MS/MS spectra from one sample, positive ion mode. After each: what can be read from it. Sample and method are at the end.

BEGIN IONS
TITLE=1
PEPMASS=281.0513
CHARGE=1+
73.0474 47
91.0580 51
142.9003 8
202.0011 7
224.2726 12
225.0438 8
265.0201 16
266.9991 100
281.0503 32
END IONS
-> Likely siloxane background ion. RT = 6.5 min

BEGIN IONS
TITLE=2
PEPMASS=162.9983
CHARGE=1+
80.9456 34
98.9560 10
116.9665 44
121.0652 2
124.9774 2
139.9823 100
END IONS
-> Likely inorganic or metal-containing ion. RT = 6.5 min

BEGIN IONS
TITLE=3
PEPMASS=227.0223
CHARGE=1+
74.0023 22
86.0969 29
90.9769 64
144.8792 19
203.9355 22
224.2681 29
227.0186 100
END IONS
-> Likely inorganic or metal-containing ion. A better scan would help confirm this. RT = 6.6 min

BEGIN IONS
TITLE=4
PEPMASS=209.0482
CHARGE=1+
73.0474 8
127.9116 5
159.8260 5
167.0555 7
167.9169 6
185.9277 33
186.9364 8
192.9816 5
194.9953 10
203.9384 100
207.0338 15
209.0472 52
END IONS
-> Likely inorganic or metal-containing ion. A better scan would help confirm this. RT = 6.7 min

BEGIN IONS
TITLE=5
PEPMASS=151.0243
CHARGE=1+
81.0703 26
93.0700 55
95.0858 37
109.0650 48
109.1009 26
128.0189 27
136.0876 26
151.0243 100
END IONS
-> Best ion formula, uncertain: C4H7O6+. Possibly formed in the source. Some main peaks are unassigned, so the spectrum may be mixed. RT = 6.8 min

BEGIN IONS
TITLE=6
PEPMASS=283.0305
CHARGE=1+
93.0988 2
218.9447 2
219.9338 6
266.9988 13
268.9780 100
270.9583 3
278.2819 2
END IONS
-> Likely inorganic or metal-containing ion. RT = 7.0 min

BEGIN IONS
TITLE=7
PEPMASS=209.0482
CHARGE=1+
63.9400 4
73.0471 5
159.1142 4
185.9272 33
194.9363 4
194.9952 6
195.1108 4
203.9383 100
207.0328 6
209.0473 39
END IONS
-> Likely inorganic or metal-containing ion. RT = 7.1 min

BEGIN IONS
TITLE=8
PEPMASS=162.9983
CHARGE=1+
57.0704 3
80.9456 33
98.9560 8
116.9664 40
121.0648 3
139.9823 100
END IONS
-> Likely inorganic or metal-containing ion. RT = 7.1 min

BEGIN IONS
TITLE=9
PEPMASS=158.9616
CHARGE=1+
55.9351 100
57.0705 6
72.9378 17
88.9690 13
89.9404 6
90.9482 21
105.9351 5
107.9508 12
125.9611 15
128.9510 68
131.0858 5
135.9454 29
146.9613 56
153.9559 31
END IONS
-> Likely inorganic or metal-containing ion. RT = 7.3 min

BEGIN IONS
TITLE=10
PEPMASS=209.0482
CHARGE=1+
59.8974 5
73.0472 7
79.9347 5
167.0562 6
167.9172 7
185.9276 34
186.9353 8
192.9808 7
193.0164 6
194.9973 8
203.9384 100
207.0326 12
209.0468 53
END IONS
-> Likely inorganic or metal-containing ion. RT = 7.4 min

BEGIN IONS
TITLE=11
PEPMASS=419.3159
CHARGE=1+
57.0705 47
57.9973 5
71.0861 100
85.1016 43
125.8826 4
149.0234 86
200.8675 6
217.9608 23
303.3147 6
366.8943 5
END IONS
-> Candidate ion formulas, none certain: C26H43O4+ (score 0.86, explains 67%). If right, neutral C26H42O4, [M+H]+. Under C26H43O4+: fragment formulas: 149.0234 C8H5O3+, 85.1016 C6H13+, 71.0861 C5H11+, 57.0705 C4H9+. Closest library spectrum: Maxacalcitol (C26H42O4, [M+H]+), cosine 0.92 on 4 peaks; too weak to name it. RT = 7.4 min

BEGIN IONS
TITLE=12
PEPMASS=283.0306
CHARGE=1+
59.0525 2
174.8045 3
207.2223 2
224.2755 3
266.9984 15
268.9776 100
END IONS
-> Likely inorganic or metal-containing ion. A better scan would help confirm this. RT = 7.6 min

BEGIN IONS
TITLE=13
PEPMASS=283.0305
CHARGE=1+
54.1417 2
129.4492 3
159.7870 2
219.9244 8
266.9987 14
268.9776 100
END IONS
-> Likely inorganic or metal-containing ion. A better scan would help confirm this. RT = 7.9 min

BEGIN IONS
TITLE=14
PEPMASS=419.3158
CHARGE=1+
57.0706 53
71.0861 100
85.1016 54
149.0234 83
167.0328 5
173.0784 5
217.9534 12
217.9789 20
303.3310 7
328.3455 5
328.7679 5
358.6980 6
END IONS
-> Candidate ion formulas, none certain: C26H43O4+ (score 0.79, explains 47%). If right, neutral C26H42O4, [M+H]+. Under C26H43O4+: fragment formulas: 149.0234 C8H5O3+, 85.1016 C6H13+, 71.0861 C5H11+, 57.0706 C4H9+. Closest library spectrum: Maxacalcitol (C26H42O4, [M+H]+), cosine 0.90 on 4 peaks; too weak to name it. RT = 7.9 min

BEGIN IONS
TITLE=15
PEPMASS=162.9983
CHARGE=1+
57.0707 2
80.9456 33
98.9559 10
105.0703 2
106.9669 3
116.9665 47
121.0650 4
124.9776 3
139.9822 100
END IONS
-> Likely inorganic or metal-containing ion. RT = 8.1 min

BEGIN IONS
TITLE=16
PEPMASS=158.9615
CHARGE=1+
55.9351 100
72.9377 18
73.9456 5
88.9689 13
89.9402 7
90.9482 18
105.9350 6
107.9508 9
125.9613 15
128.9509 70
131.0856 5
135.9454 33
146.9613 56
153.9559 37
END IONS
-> Likely inorganic or metal-containing ion. RT = 8.1 min

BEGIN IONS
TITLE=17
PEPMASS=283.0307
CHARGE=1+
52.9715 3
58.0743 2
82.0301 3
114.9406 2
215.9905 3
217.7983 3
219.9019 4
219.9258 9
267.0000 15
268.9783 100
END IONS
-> Likely inorganic or metal-containing ion. RT = 8.3 min

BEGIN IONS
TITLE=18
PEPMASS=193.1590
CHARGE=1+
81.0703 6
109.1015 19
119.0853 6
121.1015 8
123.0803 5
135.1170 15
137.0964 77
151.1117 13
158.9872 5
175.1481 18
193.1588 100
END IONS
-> Ion C13H21O+, likely [M+H]+ of C13H20O; structure open. RT = 8.4 min.
Assigned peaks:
- m/z 193.1588 C13H21O+ precursor
- m/z 175.1481 C13H19+ loss of H2O
- m/z 151.1117 C10H15O+ loss of C3H6
- m/z 137.0964 C9H13O+ loss of C4H8
- m/z 135.1170 C10H15+ loss of C3H6O
- m/z 123.0803 C8H11O+ loss of C5H10
- m/z 121.1015 C9H13+ loss of C4H8O
- m/z 119.0853 C9H11+ loss of C4H10O
- m/z 109.1015 C8H13+ loss of C5H8O
- m/z 81.0703 C6H9+
Possible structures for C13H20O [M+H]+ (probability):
- Ionone, CC(=O)C=CC1C(C)=CCCC1(C)C 0.42
- 3,5,5-trimethyl-6-(2-methylprop-1-enyl)cyclohex-3-en-1-one, CC(C)=CC1C(=O)CC(C)=CC1(C)C 0.04
- none of these 0.54

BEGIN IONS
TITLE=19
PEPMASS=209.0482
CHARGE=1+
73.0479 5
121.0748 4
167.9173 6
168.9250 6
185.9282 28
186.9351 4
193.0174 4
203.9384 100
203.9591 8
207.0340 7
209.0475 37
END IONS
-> Likely inorganic or metal-containing ion. RT = 8.4 min

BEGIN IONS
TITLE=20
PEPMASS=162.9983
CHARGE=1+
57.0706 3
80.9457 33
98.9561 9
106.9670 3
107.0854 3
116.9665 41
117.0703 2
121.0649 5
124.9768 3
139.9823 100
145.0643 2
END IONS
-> Likely inorganic or metal-containing ion. RT = 8.4 min

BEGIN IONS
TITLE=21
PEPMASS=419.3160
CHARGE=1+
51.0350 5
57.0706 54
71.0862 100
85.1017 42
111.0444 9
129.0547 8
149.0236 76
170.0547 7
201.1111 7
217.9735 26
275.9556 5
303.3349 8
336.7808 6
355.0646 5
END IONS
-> By mass alone: 129.0547 C6H9O3+, 111.0444 C6H7O2+, 85.1017 C6H13+, 71.0862 C5H11+. RT = 8.5 min

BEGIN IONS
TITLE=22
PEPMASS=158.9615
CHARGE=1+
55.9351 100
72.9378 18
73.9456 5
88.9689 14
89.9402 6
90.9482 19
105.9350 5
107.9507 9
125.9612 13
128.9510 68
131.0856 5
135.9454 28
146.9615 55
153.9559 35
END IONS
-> Likely inorganic or metal-containing ion. RT = 8.9 min

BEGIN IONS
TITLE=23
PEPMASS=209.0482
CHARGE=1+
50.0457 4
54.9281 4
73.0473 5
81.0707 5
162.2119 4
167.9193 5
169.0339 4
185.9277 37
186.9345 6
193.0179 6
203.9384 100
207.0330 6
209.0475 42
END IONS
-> Likely inorganic or metal-containing ion. RT = 9.0 min

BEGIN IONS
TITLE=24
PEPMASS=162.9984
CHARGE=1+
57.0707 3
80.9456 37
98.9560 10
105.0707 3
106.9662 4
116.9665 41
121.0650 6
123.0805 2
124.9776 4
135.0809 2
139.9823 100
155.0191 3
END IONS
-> Likely inorganic or metal-containing ion. RT = 9.1 min

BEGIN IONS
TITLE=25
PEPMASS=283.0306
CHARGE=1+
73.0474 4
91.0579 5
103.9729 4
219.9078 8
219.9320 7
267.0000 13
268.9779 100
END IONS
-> Likely inorganic or metal-containing ion. RT = 9.2 min

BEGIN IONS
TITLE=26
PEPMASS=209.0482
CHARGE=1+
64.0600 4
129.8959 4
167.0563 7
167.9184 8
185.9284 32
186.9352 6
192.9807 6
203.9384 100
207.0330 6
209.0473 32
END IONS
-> Likely inorganic or metal-containing ion. RT = 9.4 min

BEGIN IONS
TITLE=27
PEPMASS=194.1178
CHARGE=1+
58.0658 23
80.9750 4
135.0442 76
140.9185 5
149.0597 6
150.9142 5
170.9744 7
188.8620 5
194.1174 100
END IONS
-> Tentatively (4-carboxyphenyl)methyl-trimethylazanium, C[N+](C)(C)Cc1ccc(C(=O)O)cc1 or a related isomer (C11H16NO2, [M]+). RT = 9.4 min.
Assigned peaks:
- m/z 194.1174 C11H16NO2+ precursor
- m/z 149.0597 C9H9O2+ loss of C2H7N
- m/z 135.0442 C8H7O2+ loss of C3H9N
- m/z 58.0658 C3H8N+
Possible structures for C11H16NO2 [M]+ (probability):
- (4-carboxyphenyl)methyl-trimethylazanium, C[N+](C)(C)Cc1ccc(C(=O)O)cc1 0.34
- (3-carboxyphenyl)methyl-trimethylazanium, C[N+](C)(C)Cc1cccc(C(=O)O)c1 0.06
- none of these 0.60

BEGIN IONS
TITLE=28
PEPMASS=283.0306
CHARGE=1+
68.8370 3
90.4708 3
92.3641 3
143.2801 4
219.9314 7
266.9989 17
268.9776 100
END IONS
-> Likely inorganic or metal-containing ion. A better scan would help confirm this. RT = 9.4 min

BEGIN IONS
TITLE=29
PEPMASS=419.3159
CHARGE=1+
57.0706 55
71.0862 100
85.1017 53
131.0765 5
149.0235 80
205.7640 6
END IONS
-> By mass alone: 149.0235 C8H5O3+, 85.1017 C6H13+, 71.0862 C5H11+, 57.0706 C4H9+. RT = 9.4 min

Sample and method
Acquired on: Q Exactive HF
Study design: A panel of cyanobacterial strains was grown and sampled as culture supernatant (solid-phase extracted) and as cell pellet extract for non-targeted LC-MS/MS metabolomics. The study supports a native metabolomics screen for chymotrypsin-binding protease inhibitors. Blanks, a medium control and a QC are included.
Sample: method: C18 reverse phase, positive ESI, Q Exactive HF; run type: blank
Title: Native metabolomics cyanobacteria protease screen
Keywords: Native metabolomics, Cyanobacteria, Protease, Inhibitor
